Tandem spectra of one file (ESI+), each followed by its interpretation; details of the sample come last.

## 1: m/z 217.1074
# VS (>70%)
155.070 [C8H11O3+ (C2H6O2 lost)] / 173.081 [C8H13O4+ (C2H4O lost)] / 217.107 [C10H17O5+ (precursor)]
# S (30-70%)
111.044 [C6H7O2+] / 178.050
# M (10-30%)
83.049 [C5H7O+] / 89.060 [C4H9O2+] / 98.975 / 101.060 [C5H9O2+] / 129.055 [C6H9O3+ (C4H8O2 lost)] / 150.055 / 156.074 / 158.996 / 199.096 [C10H15O4+ (H2O lost)]
# W (<10%)
85.028 [C4H5O2+] / 97.028 [C5H5O2+] / 112.047 / 116.986 / 127.075 [C7H11O2+ (C3H6O3 lost)] / 174.084 / 177.007 / 179.057
-> [M+H]+ of C10H16O5; best candidate, uncertain: Lactone G (AA-DEG), O=C1CCCCC(=O)OCCOCCO1. This scan alone may not settle the call. Estimated probability 0.58. Retention 140 s.
Possible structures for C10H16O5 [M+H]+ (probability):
- Lactone G (AA-DEG), O=C1CCCCC(=O)OCCOCCO1, p=58%
- other, p=42%

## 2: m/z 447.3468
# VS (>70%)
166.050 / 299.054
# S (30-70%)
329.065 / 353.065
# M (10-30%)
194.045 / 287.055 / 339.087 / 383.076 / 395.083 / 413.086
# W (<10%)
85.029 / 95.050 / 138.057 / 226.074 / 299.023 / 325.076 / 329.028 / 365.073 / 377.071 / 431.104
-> Tentative composition C28H47O4+. This scan alone may not settle the call. Much of the strong signal is not assigned to this ion. Retention 140 s.

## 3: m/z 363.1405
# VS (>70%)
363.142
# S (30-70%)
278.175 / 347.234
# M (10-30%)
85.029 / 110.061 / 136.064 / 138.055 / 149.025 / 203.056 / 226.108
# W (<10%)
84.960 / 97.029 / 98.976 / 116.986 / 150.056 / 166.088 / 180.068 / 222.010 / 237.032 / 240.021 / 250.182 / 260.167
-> Composition C17H24NaO7+; not identified further. This scan alone may not settle the call. Much of the strong signal is not assigned to this ion. Retention 141 s.

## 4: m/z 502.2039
# VS (>70%)
502.204 [C24H33NNaO9+ (precursor)]
# S (30-70%)
232.071 [C11H13NaO4+•]
# M (10-30%)
166.050 [C8H8NO3+] / 233.077 / 292.115 [C13H19NNaO5+]
# W (<10%)
86.097 [C5H12N+] / 137.061 [C8H9O2+] / 167.055 / 194.047 / 248.092 [C13H14NO4+] / 262.110 / 292.088 / 342.232
-> Ion C24H33NNaO9+, likely [M+Na]+ of C24H33NO9; structure open. This scan alone may not settle the call. Estimated probability 0.73. Retention 141 s.
Possible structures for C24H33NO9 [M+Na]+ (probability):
- COc1cc(C(NCCO)C(CO)Oc2c(OC)cc(C=CCO)cc2OC)cc(OC)c1O (in silico), p=14%
- other, p=86%

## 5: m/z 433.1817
# VS (>70%)
166.050 [C8H8NO3+]
# M (10-30%)
167.053 / 194.045 [C9H8NO4+] / 196.061 [C9H10NO4+]
# W (<10%)
123.044 [C7H7O2+] / 195.052 / 226.071 [C10H12NO5+]
-> Ion C18H29N2O10+, likely [M+NH4]+ of C18H25NO10; structure open. Estimated probability 0.80. Retention 141 s.

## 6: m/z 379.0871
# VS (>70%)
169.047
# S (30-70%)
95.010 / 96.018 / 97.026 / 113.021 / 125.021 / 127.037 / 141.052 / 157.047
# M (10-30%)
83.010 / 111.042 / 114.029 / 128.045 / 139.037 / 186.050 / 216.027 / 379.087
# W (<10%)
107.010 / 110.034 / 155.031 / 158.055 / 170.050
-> Fragments with one fitting formula: 110.034 C4H4N3O+, 96.018 C3H2N3O+. Formula: undetermined. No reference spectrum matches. Retention 142 s.

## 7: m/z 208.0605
# VS (>70%)
166.050 [C8H8NO3+ (C2H2O lost)]
# M (10-30%)
95.049 [C6H7O+] / 120.044 [C7H6NO+ (C3H4O3 lost)] / 149.047 [C8H7NO2+•] / 165.042 [C8H7NO3+•] / 167.053
# W (<10%)
84.960 / 109.065 [C7H9O+ (C3HNO3 lost)] / 122.036 / 125.060 [C7H9O2+ (C3HNO2 lost)] / 134.024 [C7H4NO2+ (C3H6O2 lost)] / 150.019 [C7H4NO3+ (C3H6O lost)] / 178.050 [C9H8NO3+ (CH2O lost)] / 180.065 [C9H10NO3+ (CO lost)]
-> Tentative composition C10H10NO4+. Estimated probability 0.81. Retention 142 s.

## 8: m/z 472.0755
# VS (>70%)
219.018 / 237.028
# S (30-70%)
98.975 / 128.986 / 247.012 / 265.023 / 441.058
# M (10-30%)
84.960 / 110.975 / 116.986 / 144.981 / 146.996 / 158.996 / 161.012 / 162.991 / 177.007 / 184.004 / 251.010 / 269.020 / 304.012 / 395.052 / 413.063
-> Reads as metal adduct ion. Estimated probability 0.78. Retention 143 s.

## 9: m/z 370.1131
# VS (>70%)
208.060 [C10H10NO4+]
# S (30-70%)
149.047 [C8H7NO2+•] / 165.042 [C8H7NO3+•]
# M (10-30%)
95.049 [C6H7O+] / 109.065 [C7H9O+] / 120.044 [C7H6NO+] / 125.060 [C7H9O2+] / 137.060 [C8H9O2+] / 166.050 [C8H8NO3+] / 209.067
# W (<10%)
79.055 [C6H7+] / 81.034 [C5H5O+] / 81.071 [C6H9+] / 85.029 [C4H5O2+] / 122.038 / 127.041 / 133.054 / 147.046 / 150.054 [C8H8NO2+] / 167.073 / 180.068 / 193.086 [C11H13O3+]
-> Ion C16H20NO9+, likely [M+H]+ of C16H19NO9; structure open. Estimated probability 0.75. Retention 143 s.

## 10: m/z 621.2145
# VS (>70%)
287.054
# M (10-30%)
271.060 [C15H11O5+] / 288.058 / 621.214 [C28H38NaO14+ (precursor)]
# W (<10%)
232.071
-> Tentatively COc1cc(C(O)C(COC2OC(CO)C(O)C(O)C2O)Oc2c(OC)cc(C=CCO)cc2OC)cc(OC)c1O or a related isomer (C28H38O14, [M+Na]+). Estimated probability 0.52. Retention 144 s.
Possible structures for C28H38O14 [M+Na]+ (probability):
- COc1cc(C(O)C(COC2OC(CO)C(O)C(O)C2O)Oc2c(OC)cc(C=CCO)cc2OC)cc(OC)c1O, p=17%
- COc1cc(C(OC2OC(CO)C(O)C(O)C2O)C(CO)Oc2c(OC)cc(C=CCO)cc2OC)cc(OC)c1O, p=5%
- COc1cc(C(O)C(COC2C(O)OC(CO)C(O)C2O)Oc2c(OC)cc(C=CCO)cc2OC)cc(OC)c1O, p=4%
- other, p=74%

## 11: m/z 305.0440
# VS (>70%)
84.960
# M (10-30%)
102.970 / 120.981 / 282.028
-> Reads as inorganic or metal-containing ion. Estimated probability 0.80. Retention 145 s.

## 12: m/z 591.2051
# VS (>70%)
591.205 [C27H36NaO13+ (precursor)]
# S (30-70%)
232.070 [C11H13NaO4+•]
# M (10-30%)
185.042 [C6H10NaO5+]
# W (<10%)
89.060 [C4H9O2+] / 95.011 [C3H4NaO2+] / 96.019 / 112.014 / 113.022 / 133.088 / 157.049 [C7H9O4+] / 201.037 [C6H10NaO6+] / 203.052 [C6H12NaO6+] / 217.051 [C12H9O4+] / 233.076 / 299.059 [C7H16NaO11+] / 365.128 [C11H25O13+] / 380.100 / 381.125 / 407.138 / 429.150 [C21H26NaO8+]
-> Ion C27H36NaO13+, likely [M+Na]+ of C27H36O13; structure open. Estimated probability 0.97. Retention 145 s.
Possible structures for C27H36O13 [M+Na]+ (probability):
- Citrusin B, COc1cc(C(O)C(CO)Oc2c(OC)cc(C=CCO)cc2OC)ccc1OC1OC(CO)C(O)C(O)C1O, p=6%
- COc1cc(C(O)C(COC2OC(CO)C(O)C(O)C2O)Oc2c(OC)cc(C=CCO)cc2OC)ccc1O, p=5%
- Guaiacylglycerol beta-sinapyl ether 7-O-glucoside, COc1cc(C(OC2OC(CO)C(O)C(O)C2O)C(CO)Oc2c(OC)cc(C=CCO)cc2OC)ccc1O, p=5%
- other, p=84%

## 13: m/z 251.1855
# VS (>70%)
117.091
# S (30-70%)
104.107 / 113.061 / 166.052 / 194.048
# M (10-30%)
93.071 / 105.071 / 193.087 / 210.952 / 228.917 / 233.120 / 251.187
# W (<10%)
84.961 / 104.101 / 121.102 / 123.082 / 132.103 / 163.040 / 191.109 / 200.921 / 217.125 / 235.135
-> Tentative composition C12H27O5+. This scan alone may not settle the call. Retention 146 s.

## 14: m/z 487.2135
# VS (>70%)
487.214 [C21H36NaO11+ (precursor)]
# M (10-30%)
117.091 [C6H13O2+] / 163.039 [C9H7O3+] / 309.227 [C15H33O6+]
# W (<10%)
81.035 / 81.071 [C6H9+] / 85.029 [C4H5O2+] / 86.097 / 126.067 / 140.070 / 145.062 [C8H10NaO+] / 166.051 / 175.135 / 202.085 / 234.993 / 264.832 / 275.918 / 283.987 / 287.140 / 310.234 / 325.167 [C17H25O6+] / 447.354
-> Ion C21H36NaO11+, likely [M+Na]+ of C21H36O11; structure open. This scan alone may not settle the call. Estimated probability 0.72. Retention 146 s.

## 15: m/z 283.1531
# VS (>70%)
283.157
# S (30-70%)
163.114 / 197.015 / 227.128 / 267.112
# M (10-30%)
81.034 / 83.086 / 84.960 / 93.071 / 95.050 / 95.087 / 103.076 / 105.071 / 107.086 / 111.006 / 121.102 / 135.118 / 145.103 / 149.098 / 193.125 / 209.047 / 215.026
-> Fragments with one fitting formula: 107.086 C8H11+, 105.071 C8H9+, 103.076 C5H11O2+, 95.087 C7H11+, 95.050 C6H7O+, 93.071 C7H9+, 83.086 C6H11+, 81.034 C5H5O+. Formula: undetermined. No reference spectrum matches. Retention 146 s.

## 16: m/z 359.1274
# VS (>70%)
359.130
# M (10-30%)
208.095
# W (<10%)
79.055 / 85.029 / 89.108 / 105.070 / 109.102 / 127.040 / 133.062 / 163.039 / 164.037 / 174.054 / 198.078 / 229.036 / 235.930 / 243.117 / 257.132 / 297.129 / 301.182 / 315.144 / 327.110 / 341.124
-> Fragments with one fitting formula: 109.102 C8H13+, 105.070 C8H9+, 89.108 C4H13N2+, 85.029 C4H5O2+, 79.055 C6H7+. Formula: undetermined. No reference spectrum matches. Retention 148 s.

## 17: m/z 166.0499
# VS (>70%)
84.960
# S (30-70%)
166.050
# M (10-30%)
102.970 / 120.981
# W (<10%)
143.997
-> Likely calcium adduct ion: CaC2H12N3O3+. Estimated probability 0.59. Retention 150 s.

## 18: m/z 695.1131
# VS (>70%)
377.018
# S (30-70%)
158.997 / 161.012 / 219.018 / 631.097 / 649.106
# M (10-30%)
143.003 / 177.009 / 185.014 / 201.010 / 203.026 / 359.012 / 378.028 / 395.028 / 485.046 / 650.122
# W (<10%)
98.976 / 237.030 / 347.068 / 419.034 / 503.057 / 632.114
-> Losses from the precursor: CH2O2 to 649.106, CH2O2 + H2O to 631.097. Tentative formulas, best first: C26H33O18P2+ 0.12. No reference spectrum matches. Retention 151 s.

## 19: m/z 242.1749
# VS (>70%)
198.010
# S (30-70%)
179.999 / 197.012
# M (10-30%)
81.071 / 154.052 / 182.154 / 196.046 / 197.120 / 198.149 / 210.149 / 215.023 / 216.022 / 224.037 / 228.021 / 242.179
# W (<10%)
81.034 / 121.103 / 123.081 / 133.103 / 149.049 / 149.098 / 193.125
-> Tentative composition C13H24NO3+. Much of the strong signal is not assigned to this ion. Retention 151 s.

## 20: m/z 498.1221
# VS (>70%)
248.053 [C10H11NNaO5+] / 498.118 [C19H25NNaO13+ (precursor)]
# S (30-70%)
283.154 [C15H23O5+]
# M (10-30%)
249.056 / 336.068 [C13H15NNaO8+] / 455.226
# W (<10%)
85.029 [C4H5O2+] / 129.056 / 135.118 / 163.113 / 284.160 / 301.169 / 318.063 / 352.127 / 410.112 / 413.219
-> Tentative composition C19H25NNaO13+. Estimated probability 0.51. Retention 151 s.

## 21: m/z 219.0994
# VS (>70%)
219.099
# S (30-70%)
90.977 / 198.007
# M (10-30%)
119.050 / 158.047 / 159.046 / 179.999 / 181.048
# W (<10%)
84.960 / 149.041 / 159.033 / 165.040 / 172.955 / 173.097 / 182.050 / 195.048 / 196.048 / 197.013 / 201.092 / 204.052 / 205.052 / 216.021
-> Composition C11H16NaO3+; not identified further. This ion alone may not settle the call. Much of the strong signal is not assigned to this ion. Retention 152 s.

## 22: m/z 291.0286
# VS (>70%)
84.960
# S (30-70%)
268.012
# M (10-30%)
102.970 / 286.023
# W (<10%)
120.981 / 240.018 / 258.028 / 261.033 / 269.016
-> Likely calcium adduct ion: CaC11H11N2O5+. Estimated probability 0.65. Retention 152 s.

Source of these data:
Source: Zea mays with Bacillus subtilis
MS platform: Q-Exactive
Preparation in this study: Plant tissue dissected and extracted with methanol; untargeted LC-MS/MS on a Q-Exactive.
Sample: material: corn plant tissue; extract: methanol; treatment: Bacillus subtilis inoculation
Data set: Corn-Bacillus Interaction V
